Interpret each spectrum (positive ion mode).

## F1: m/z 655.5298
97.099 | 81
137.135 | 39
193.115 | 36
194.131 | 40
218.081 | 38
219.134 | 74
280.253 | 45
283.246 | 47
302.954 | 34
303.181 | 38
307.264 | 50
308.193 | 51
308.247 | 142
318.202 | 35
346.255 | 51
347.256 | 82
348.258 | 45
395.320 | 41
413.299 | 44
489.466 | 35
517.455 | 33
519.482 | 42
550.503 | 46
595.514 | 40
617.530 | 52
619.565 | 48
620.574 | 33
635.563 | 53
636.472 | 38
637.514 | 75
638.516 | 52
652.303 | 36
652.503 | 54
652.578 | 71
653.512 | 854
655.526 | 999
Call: Ion formula probably C37H71N2O7+. This scan alone may not settle the call. It comes off at 13.2 min.

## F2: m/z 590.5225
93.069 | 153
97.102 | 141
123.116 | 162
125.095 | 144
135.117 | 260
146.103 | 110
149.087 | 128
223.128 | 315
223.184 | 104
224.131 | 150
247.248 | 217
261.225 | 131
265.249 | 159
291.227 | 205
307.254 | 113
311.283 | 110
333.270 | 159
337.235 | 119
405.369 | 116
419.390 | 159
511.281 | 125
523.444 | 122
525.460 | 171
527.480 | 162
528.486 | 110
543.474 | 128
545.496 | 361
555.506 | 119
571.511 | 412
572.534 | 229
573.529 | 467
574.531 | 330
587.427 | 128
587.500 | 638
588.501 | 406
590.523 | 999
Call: Mass differences fit CH3NO to 545.496. Small ions: 135.117 C10H15+, 97.102 C7H13+, 93.069 C7H9+. Formula: undetermined. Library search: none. It comes off at 13.2 min.

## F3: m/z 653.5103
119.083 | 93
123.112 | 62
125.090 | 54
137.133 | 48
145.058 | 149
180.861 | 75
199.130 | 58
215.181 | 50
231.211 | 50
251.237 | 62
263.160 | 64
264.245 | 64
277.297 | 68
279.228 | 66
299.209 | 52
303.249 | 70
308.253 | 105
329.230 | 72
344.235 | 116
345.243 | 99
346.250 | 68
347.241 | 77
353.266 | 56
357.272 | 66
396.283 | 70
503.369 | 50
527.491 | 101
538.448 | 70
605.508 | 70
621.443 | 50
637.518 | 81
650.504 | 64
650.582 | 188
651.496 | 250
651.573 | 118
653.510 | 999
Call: Mass differences fit CH4S to 605.508. Small ions: 137.133 C10H17+. Formula: undetermined. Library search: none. It comes off at 13.2 min.

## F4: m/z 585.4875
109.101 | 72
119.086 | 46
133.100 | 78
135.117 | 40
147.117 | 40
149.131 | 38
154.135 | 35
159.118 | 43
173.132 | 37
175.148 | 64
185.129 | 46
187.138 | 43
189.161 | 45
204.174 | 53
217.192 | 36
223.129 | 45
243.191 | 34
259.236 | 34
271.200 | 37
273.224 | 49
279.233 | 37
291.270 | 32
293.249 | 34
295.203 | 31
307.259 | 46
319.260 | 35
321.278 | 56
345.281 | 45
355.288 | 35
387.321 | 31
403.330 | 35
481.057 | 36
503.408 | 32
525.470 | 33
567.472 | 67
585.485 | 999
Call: Ion formula probably C38H65O4+. It comes off at 13.3 min.

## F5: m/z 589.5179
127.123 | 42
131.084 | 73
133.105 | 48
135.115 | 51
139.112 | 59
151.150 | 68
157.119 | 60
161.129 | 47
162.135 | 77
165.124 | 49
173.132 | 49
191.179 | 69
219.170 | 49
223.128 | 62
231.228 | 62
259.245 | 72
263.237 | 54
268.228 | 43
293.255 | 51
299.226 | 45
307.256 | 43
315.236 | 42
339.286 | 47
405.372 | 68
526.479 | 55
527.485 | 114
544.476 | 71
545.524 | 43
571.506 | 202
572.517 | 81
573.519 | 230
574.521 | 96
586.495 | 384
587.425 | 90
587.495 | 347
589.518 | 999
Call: Ion formula probably C38H69O4+. This scan alone may not settle the call. It comes off at 13.1 min.

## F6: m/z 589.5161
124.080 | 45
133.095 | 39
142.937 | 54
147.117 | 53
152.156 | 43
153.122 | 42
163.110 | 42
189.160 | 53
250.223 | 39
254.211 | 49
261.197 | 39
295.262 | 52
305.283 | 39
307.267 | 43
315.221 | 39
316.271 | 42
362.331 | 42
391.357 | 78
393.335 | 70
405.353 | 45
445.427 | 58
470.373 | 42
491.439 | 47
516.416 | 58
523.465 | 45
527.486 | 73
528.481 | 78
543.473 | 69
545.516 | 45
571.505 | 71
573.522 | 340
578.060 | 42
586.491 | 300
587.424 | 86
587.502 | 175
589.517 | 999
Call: Ion formula probably C38H69O4+. This scan alone may not settle the call. It comes off at 13.1 min.

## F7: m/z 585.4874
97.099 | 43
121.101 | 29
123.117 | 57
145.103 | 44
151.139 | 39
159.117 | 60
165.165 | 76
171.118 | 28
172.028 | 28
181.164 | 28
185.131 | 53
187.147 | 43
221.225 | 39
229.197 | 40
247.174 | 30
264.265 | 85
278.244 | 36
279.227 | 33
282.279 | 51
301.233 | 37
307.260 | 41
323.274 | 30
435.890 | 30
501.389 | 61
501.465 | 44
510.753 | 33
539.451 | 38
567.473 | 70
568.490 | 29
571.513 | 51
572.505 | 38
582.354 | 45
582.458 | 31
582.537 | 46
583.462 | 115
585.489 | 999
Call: Ion formula probably C38H65O4+. It comes off at 13.2 min.

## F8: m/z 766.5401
84.961 | 49
101.070 | 84
117.069 | 48 C9H9+
119.085 | 57 C9H11+
120.968 | 80 C2H2O4P+
121.101 | 76 C9H13+
141.065 | 50 C4H14O3P+
151.149 | 45
165.006 | 42
171.121 | 41
184.072 | 823 C5H15NO4P+
203.178 | 73 C15H23+
204.087 | 48 C8H14NO5+
279.266 | 69 C19H35O+
279.290 | 52
339.287 | 162 C21H39O3+
340.287 | 94
359.209 | 42
438.311 | 45 C25H45NO3P+
561.536 | 44
615.958 | 50
621.490 | 75
623.509 | 50 C38H72O4P+ loss of C5H5NO4
625.519 | 999 C41H69O4+ loss of C2H8NO4P
626.522 | 457
627.537 | 67
630.498 | 53 C39H69NO3P+ loss of C4H8O5
633.494 | 54 C39H70O4P+ loss of C4H7NO4
667.466 | 57 C38H68O7P+ loss of C5H9NO
727.471 | 68
762.511 | 54
763.003 | 102
763.530 | 135
764.552 | 54
764.611 | 87
766.538 | 380 C43H77NO8P+ (precursor)
Call: Ion formula probably C43H77NO8P+. It comes off at 13.2 min.

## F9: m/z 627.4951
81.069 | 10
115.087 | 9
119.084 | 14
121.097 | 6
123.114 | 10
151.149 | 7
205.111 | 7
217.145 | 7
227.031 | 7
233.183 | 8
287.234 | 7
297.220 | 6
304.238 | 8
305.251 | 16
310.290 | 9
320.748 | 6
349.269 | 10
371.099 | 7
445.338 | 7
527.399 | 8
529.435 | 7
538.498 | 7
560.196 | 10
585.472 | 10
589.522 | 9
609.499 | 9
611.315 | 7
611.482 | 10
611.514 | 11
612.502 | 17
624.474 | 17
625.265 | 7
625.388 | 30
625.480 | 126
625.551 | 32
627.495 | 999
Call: Ion formula probably C40H67O5+. This scan alone may not settle the call. It comes off at 13.1 min.

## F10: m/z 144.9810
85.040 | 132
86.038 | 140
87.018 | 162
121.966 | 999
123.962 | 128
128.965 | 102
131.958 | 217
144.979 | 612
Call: Likely inorganic or metal-containing ion. This scan alone may not settle the call. It comes off at 13.2 min.

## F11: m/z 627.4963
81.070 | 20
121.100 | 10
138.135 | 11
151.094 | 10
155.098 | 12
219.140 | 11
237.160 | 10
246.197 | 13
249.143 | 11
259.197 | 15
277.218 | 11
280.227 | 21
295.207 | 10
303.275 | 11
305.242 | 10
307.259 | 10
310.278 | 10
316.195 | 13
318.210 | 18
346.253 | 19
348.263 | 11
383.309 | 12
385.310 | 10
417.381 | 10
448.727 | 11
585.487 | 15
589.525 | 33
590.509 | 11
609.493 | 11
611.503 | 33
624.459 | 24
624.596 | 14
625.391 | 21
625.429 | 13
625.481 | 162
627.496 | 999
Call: Ion formula probably C40H67O5+. This scan alone may not settle the call. It comes off at 13.2 min.

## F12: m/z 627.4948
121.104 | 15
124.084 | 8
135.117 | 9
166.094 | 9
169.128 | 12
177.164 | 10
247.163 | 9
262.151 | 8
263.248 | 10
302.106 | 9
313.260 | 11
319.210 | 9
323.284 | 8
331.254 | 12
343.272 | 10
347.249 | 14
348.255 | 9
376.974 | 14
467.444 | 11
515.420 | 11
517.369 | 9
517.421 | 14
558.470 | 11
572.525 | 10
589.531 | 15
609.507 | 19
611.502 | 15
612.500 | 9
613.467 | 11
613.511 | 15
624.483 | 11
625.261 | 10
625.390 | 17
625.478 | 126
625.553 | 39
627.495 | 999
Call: Ion formula probably C40H67O5+. This scan alone may not settle the call. It comes off at 13.2 min.

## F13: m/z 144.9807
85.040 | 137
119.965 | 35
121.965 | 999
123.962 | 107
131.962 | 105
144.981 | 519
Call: Likely inorganic or metal-containing ion. It comes off at 13.2 min.

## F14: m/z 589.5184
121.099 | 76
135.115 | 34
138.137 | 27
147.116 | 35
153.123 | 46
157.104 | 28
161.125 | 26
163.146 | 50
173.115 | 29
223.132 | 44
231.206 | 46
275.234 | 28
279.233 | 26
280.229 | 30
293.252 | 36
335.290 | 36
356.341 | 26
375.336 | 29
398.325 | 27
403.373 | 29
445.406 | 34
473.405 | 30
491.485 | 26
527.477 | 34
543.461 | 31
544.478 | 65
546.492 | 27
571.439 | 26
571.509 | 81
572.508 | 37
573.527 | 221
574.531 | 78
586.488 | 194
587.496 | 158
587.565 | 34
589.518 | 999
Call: Ion formula probably C38H69O4+. It comes off at 13.2 min.

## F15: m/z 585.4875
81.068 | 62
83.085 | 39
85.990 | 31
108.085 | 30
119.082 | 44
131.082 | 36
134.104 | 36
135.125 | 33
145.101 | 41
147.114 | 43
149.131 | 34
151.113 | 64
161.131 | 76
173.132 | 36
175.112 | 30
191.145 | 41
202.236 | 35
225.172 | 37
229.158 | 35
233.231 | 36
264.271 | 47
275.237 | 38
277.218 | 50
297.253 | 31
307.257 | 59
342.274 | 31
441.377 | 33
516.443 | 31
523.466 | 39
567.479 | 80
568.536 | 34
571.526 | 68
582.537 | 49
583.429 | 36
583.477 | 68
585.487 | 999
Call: Ion formula probably C38H65O4+. It comes off at 13.2 min.

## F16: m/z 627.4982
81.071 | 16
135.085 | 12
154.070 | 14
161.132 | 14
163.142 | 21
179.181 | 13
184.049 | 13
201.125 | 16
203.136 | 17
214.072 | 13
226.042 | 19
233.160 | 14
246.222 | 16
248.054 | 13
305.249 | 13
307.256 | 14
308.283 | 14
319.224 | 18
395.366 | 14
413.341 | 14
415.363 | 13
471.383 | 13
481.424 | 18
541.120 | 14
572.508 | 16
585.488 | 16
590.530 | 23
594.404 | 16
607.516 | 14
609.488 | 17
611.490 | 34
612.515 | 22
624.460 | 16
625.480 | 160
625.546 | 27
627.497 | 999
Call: Ion formula probably C40H67O5+. This scan alone may not settle the call. It comes off at 13.2 min.

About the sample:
Source: Mus musculus
Mass spectrometer: maXis
Preparation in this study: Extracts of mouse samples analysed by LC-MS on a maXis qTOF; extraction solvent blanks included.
Sample metadata: genotype: wild type; model: MUP-uPA
Dataset: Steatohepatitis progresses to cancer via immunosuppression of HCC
